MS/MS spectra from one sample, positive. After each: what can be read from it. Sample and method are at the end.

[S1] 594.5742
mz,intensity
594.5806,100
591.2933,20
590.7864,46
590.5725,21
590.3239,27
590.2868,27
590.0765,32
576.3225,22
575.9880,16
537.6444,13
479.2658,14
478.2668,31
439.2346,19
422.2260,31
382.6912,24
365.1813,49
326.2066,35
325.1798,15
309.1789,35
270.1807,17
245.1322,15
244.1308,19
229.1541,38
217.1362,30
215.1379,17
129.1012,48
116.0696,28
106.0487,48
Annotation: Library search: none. No confident formula. Low-mass fragments fit 116.0696 C5H10NO2+, 106.0487 C3H8NO3+. Elutes at 5.9 min.

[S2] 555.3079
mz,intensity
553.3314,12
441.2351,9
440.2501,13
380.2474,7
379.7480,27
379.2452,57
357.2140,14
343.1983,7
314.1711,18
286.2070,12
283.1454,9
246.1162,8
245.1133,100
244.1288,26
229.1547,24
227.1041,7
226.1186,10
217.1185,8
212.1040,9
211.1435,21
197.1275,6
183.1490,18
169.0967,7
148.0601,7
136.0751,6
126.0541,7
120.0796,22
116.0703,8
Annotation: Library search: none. No confident formula. Low-mass fragments fit 116.0703 C5H10NO2+. Elutes at 4.7 min.

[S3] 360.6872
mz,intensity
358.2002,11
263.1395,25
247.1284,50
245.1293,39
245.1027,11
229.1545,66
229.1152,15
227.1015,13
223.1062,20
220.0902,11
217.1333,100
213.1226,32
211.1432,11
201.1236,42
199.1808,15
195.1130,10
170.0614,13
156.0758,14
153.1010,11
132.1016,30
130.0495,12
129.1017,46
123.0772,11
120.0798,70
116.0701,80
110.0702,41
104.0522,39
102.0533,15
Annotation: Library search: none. No confident formula. Low-mass fragments fit 116.0701 C5H10NO2+, 102.0533 C4H8NO2+. Elutes at 4.5 min.

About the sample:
Species: Photorhabdus or Xenorhabdus
Instrument: impact
Preparation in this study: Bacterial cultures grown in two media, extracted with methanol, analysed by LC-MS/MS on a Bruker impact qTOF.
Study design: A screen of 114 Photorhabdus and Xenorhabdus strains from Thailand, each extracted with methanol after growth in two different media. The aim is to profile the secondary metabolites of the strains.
Extract: methanol
Material: bacterial culture extract
Method: Bruker impact qTOF LC-MS/MS
Project: PhotoXeno Thai screen
